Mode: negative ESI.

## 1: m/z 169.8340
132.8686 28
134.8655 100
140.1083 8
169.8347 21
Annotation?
Reads as inorganic or metal-containing ion. This scan alone may not settle the call. Estimated probability 0.78. RT 0.6 min. Energy setting: 77.

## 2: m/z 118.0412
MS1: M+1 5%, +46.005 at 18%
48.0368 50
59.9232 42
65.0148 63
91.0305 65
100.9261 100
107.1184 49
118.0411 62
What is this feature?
Likely formula C6H5N3 ([M-H]-, ion C6H4N3-). RT 0.6 min. Energy setting: 77.

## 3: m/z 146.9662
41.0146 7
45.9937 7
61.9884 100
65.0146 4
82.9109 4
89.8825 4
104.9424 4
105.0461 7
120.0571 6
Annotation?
No formula scored well. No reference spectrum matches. RT 0.6 min. Energy setting: 77.

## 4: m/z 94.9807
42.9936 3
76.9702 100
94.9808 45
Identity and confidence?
Likely formula CH4O3S ([M-H]-, ion CH3O3S-). This scan alone may not settle the call. Estimated probability 0.73. RT 0.5 min. Energy setting: 77.
Possible structures for CH4O3S [M-H]- (probability): 0.29 Methanesulfonic acid, CS(=O)(=O)O | 0.05 C=S(=O)(O)O | 0.03 hydroxymethanesulfinic acid, O=S(O)CO | 0.63 not listed
Annotated peaks: 94.9808: CH3O3S- precursor | 76.9702: CHO2S- (loss of H2O)

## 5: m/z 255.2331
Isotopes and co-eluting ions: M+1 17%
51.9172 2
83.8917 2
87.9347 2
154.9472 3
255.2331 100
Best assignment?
Composition C16H31O2-; not identified further. RT 0.6 min. Energy setting: 77.

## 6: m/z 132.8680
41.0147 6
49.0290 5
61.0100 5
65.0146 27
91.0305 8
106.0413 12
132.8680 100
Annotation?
No formula scored well. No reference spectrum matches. The spectrum may be mixed. RT 0.6 min. Energy setting: 77.

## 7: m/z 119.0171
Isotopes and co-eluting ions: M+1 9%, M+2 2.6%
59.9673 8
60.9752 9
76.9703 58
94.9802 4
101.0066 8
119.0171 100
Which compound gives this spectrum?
Ion formula probably C4H7O2S-. Estimated probability 0.51. RT 0.5 min. Energy setting: 77.
Annotated peaks: 119.0171: C4H7O2S- precursor | 101.0066: C4H5OS- (loss of H2O) | 76.9703: CHO2S- (loss of C3H6) | 60.9752: CHOS- (loss of C3H6O)

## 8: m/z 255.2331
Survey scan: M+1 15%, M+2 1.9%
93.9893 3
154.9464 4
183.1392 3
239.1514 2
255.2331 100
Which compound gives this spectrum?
Composition C16H31O2-; not identified further. RT 0.6 min. Energy setting: 77.

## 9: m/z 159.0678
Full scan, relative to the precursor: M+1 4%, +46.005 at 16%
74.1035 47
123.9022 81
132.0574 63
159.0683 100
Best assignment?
Composition C8H7N4-; not identified further. This scan alone may not settle the call. RT 0.6 min. Energy setting: 77.

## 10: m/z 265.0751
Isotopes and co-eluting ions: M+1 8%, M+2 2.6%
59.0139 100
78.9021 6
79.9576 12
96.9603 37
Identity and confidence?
Ion formula probably C10H17O6S-. This scan alone may not settle the call. Estimated probability 0.87. RT 0.6 min. Energy setting: 77.
Annotated peaks: 96.9603: HO4S- (loss of C10H16O2) | 59.0139: C2H3O2-

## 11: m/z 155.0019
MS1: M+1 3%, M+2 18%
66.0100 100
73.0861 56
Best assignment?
Ion formula probably C3H7O5S-. This scan alone may not settle the call. RT 0.5 min. Energy setting: 77.

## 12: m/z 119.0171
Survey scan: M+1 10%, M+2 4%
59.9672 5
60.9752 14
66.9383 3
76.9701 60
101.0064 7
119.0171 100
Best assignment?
Ion formula probably C4H7O2S-. Estimated probability 0.51. RT 0.6 min. Energy setting: 77.
Annotated peaks: 119.0171: C4H7O2S- precursor | 101.0064: C4H5OS- (loss of H2O) | 76.9701: CHO2S- (loss of C3H6) | 60.9752: CHOS- (loss of C3H6O)

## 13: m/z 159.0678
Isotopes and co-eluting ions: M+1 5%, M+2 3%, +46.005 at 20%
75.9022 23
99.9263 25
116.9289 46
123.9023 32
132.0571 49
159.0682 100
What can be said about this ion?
Composition C8H7N4-; not identified further. This scan alone may not settle the call. RT 0.6 min. Energy setting: 77.

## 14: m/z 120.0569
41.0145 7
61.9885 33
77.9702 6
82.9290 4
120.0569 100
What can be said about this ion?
Composition C6H6N3-; not identified further. This scan alone may not settle the call. The spectrum may be mixed. RT 0.6 min. Energy setting: 77.

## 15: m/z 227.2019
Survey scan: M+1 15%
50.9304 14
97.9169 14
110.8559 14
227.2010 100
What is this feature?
Composition C14H27O2-; not identified further. RT 0.6 min. Energy setting: 77.

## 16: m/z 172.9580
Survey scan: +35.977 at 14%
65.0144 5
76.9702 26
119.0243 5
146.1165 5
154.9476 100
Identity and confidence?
Ion formula probably C2H5O5S2-. This scan alone may not settle the call. Estimated probability 0.70. RT 0.6 min. Energy setting: 77.
Annotated peaks: 154.9476: C2H3O4S2- (loss of H2O) | 76.9702: CHO2S- (loss of CH4O3S)

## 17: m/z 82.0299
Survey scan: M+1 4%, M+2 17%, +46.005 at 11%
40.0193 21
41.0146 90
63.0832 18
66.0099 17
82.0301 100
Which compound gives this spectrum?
Composition C4H4NO-; not identified further. May be an in-source fragment. RT 0.6 min. Energy setting: 77.

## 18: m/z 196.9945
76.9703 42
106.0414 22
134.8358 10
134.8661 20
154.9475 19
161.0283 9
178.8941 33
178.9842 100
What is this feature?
Reads as inorganic or metal-containing ion. Estimated probability 0.80. The spectrum may be mixed. RT 0.6 min. Energy setting: 77.

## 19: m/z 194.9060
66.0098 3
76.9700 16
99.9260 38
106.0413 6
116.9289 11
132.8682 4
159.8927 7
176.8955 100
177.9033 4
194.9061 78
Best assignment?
Reads as inorganic or metal-containing ion. Estimated probability 0.80. RT 0.6 min. Energy setting: 77.

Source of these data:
Mass spectrometer: Thermo Orbitrap Exploris 240
Preparation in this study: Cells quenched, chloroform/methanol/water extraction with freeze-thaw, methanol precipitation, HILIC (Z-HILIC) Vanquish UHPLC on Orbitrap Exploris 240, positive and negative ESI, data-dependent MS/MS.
Run type: pooled QC
Run details: material: Bacterial cells
Study: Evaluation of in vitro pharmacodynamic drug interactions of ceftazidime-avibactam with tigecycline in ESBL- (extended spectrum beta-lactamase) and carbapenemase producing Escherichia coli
